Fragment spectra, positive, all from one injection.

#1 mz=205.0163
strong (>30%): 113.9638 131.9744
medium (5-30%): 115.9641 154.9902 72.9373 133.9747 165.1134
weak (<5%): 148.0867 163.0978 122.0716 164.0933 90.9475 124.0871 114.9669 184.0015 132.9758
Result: Probably not a sample metabolite as such: iron adduct ion, FeC7H9N4+. Confidence 0.77. Retention 5.5 min.

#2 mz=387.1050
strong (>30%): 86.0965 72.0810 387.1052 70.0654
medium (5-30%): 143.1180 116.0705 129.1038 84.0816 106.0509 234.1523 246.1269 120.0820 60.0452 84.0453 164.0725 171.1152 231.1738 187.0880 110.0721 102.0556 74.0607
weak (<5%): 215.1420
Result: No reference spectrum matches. No confident formula. Small ions: 116.0705 C5H10NO2+, 106.0509 C3H8NO3+, 102.0556 C4H8NO2+, 86.0965 C5H12N+, 84.0816 C5H10N+, 84.0453 C4H6NO+, 74.0607 C3H8NO+, 72.0810 C4H10N+, 70.0654 C4H8N+, 60.0452 C2H6NO+. Possible markers: 86.0965 (leucine or isoleucine immonium), 70.0654 (proline immonium). Retention 2.3 min.

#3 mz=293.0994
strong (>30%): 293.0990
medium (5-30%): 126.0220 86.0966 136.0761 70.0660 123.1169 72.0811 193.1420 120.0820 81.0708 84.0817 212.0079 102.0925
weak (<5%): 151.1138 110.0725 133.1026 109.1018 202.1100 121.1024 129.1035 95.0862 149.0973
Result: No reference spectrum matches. No confident formula. Small ions: 136.0761 C8H10NO+, 123.1169 C9H15+, 109.1018 C8H13+, 95.0862 C7H11+, 86.0966 C5H12N+, 84.0817 C5H10N+, 81.0708 C6H9+, 72.0811 C4H10N+, 70.0660 C4H8N+. Possible markers: 136.0761 (tyrosine immonium), 86.0966 (leucine or isoleucine immonium), 84.0817 (lysine or pipecolate immonium). Retention 2.1 min.

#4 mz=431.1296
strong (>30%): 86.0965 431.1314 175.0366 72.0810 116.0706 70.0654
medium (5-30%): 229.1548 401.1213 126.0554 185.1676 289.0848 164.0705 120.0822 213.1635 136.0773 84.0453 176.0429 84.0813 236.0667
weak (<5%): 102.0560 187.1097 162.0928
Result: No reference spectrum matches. No confident formula. Small ions: 126.0554 C6H8NO2+, 116.0706 C5H10NO2+, 86.0965 C5H12N+, 84.0813 C5H10N+, 84.0453 C4H6NO+, 72.0810 C4H10N+, 70.0654 C4H8N+. Possible markers: 86.0965 (leucine or isoleucine immonium), 70.0654 (proline immonium). Retention 1.9 min.

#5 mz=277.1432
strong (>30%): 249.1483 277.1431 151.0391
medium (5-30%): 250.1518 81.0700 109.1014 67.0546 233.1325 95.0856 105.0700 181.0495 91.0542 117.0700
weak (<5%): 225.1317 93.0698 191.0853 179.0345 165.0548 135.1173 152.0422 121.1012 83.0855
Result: Best ion formula, uncertain: C16H21O4+. Confidence 0.84. Retention 4.4 min.
Peaks: 67.0546 C5H7+ | 81.0700 C6H9+ (loss of C10H12O4) | 91.0542 C7H7+ (loss of C9H14O4) | 95.0856 C7H11+ (loss of C9H10O4) | 105.0700 C8H9+ (loss of C8H12O4) | 109.1014 C8H13+ (loss of C8H8O4) | 117.0700 C9H9+ (loss of C7H12O4) | 151.0391 C8H7O3+ (loss of C8H14O) | 181.0495 C9H9O4+ (loss of C7H12) | 249.1483 C15H21O3+ (loss of CO) | 277.1431 C16H21O4+ precursor

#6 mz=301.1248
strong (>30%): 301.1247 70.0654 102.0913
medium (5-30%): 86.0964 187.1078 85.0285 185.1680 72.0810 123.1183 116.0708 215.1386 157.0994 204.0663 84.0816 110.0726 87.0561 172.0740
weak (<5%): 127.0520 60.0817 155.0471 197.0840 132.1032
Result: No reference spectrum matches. No confident formula. Small ions: 87.0561 C3H7N2O+, 86.0964 C5H12N+, 85.0285 C4H5O2+, 84.0816 C5H10N+, 72.0810 C4H10N+, 70.0654 C4H8N+, 60.0817 C3H10N+. Possible markers: 86.0964 (leucine or isoleucine immonium), 85.0285 (the acylcarnitine marker), 84.0816 (lysine or pipecolate immonium). Retention 0.7 min.

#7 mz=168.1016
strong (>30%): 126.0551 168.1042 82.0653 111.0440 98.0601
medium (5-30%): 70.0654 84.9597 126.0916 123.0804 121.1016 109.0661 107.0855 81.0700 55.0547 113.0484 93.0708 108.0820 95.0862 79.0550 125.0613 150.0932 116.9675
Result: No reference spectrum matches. Ranked ion formulas (unconfirmed): C9H14NO2+, score 0.85. Top candidate: [M+H]+ of C9H13NO2. Assuming C9H14NO2+: main product ions: 126.0916 C7H12NO+, 126.0551 C6H8NO2+, 123.0804 C8H11O+, 111.0440 C6H7O2+, 107.0855 C8H11+, 98.0601 C5H8NO+, 95.0862 C7H11+, 93.0708 C7H9+, 82.0653 C5H8N+, 81.0700 C6H9+, 79.0550 C6H7+, 70.0654 C4H8N+, 55.0547 C4H7+. Precursor loses C2H2O to 126.0916, C3H6 to 126.0551, CH3NO to 123.0804, C2H5NO2 to 93.0708. Retention 2.3 min.

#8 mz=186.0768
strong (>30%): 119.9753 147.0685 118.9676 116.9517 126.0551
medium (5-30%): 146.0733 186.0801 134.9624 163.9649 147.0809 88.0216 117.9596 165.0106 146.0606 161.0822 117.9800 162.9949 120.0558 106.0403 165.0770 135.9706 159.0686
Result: Best ion formula, uncertain: C8H12NO4+. This spectrum alone may not be enough to confirm it. Some main peaks are unassigned, so the spectrum may be mixed. Retention 6.1 min.

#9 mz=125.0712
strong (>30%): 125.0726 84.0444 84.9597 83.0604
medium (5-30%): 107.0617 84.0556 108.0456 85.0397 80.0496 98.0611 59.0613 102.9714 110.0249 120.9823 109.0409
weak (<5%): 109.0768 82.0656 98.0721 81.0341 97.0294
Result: Best ion formula, uncertain: C6H9N2O+. This spectrum alone may not be enough to confirm it. Confidence 0.74. Retention 5.2 min.
Peaks: 59.0613 C2H7N2+ (loss of C4H2O) | 80.0496 C5H6N+ (loss of CH3NO) | 81.0341 C5H5O+ (loss of CH4N2) | 82.0656 C5H8N+ (loss of HNCO) | 83.0604 C4H7N2+ (loss of C2H2O) | 84.0444 C4H6NO+ (loss of C2H3N) | 85.0397 C3H5N2O+ (loss of C3H4) | 98.0611 C5H8NO+ (loss of HCN)

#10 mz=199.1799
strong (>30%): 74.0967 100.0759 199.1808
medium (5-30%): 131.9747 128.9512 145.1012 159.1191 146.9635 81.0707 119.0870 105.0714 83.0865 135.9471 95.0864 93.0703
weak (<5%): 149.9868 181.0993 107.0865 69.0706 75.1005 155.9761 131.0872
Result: Likely formula C11H22N2O ([M+H]+, ion C11H23N2O+). Likely class: Organic carbonic acids and derivatives. Confidence 0.85. Retention 5.0 min.
Peaks: 69.0706 C5H9+ (loss of C6H14N2O) | 74.0967 C4H12N+ (loss of C7H11NO) | 81.0707 C6H9+ (loss of C5H14N2O) | 83.0865 C6H11+ (loss of C5H12N2O) | 93.0703 C7H9+ (loss of C4H14N2O) | 95.0864 C7H11+ (loss of C4H12N2O) | 100.0759 C5H10NO+ (loss of C6H13N) | 107.0865 C8H11+ (loss of C3H12N2O) | 199.1808 C11H23N2O+ precursor
Ranked candidates for C11H22N2O [M+H]+: 3-cyclohexyl-1,1-diethylurea, CCN(CC)C(=O)NC1CCCCC1, p=15% | 3-(cyclopentylmethyl)-1,1-diethylurea, CCN(CC)C(=O)NCC1CCCC1, p=3% | none of these, p=82%

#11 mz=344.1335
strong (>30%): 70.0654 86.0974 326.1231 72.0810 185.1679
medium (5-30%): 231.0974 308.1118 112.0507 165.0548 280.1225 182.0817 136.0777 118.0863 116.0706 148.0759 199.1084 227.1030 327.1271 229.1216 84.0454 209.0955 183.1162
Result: [M+H]+ of C15H21NO8; probably N-Fructosyl tyrosine, O=C(O)C(Cc1ccc(O)cc1)NCC1(O)OC(CO)C(O)C1O or a near isomer. Likely class: Carboxylic acids and derivatives. Confidence 0.76. Retention 0.8 min.
Peaks: 70.0654 C4H8N+ | 72.0810 C4H10N+ | 84.0454 C4H6NO+ | 86.0974 C5H12N+ | 116.0706 C5H10NO2+ | 118.0863 C5H12NO2+ | 148.0759 C9H10NO+ (loss of C6H12O7) | 165.0548 C9H9O3+ (loss of C6H13NO5) | 182.0817 C9H12NO3+ (loss of C6H10O5) | 183.1162 C14H15+ (loss of CH7NO8) | 308.1118 C15H18NO6+ (loss of 2 H2O) | 326.1231 C15H20NO7+ (loss of H2O)
Ranked candidates for C15H21NO8 [M+H]+: N-Fructosyl tyrosine, O=C(O)C(Cc1ccc(O)cc1)NCC1(O)OC(CO)C(O)C1O, p=23% | N-(1-deoxy-fructopyranos-1-yl)-tyrosine betaine, O=C(O)C(Cc1ccc(O)cc1)NCC1(O)OCC(O)C(O)C1O, p=8% | O=C(O)C(Cc1ccc(O)cc1)NCC(=O)C(O)C(O)C(O)CO, p=4% | NC(Cc1ccc(O)cc1)C(=O)OCC1(O)OC(CO)C(O)C1O, p=3% | none of these, p=62%

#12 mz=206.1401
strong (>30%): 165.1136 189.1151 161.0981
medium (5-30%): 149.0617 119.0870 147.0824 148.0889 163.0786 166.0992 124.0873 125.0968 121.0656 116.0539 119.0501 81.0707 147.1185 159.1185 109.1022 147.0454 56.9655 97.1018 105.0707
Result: Best ion formula, uncertain: C10H16N5+. Some main peaks are unassigned, so the spectrum may be mixed. Retention 2.8 min.

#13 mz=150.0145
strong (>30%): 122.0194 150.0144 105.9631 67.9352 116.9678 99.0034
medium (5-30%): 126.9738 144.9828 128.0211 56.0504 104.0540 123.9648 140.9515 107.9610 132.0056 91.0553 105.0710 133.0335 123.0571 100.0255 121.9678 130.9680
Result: Likely inorganic or metal-containing ion. This scan alone may not settle the call. Confidence 0.78. Retention 9.0 min.

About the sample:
Organism or sample type: Mus musculus
Mass spectrometer: Q-Exactive
Preparation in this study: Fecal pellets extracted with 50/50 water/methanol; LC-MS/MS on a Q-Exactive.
Latitude and longitude as deposited: 32.84 N, 117.26 W
Medium: high-fat diet
Dose: 8 weeks
Genotype: LDLR knockout
Setting: On counter
Treatment: room air control
Material: feces
Time: collection 16
Cage: 4
Extract: 50/50 water/methanol
Dataset: Mouse Fecal Metabolites
